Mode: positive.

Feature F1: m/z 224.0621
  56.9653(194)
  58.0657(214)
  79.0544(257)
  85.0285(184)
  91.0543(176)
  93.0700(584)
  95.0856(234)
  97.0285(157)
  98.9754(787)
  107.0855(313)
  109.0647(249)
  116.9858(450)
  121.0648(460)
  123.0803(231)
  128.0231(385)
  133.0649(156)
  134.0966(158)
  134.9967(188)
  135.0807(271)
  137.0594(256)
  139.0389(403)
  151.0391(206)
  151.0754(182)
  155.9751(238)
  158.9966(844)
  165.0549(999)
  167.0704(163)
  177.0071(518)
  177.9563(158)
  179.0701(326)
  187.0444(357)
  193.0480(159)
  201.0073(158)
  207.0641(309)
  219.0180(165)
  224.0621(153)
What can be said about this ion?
No annotation. RT 0.9 min.

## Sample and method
Sample origin: Mus musculus
Acquired on: Q Exactive
Study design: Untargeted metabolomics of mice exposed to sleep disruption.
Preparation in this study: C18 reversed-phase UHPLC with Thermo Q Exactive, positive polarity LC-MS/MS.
Treatment: sleep disruption (group not specified)
Method: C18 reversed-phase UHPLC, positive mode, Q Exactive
Strain: C57BL/6N
Project: ONR MouseStudy
Accession: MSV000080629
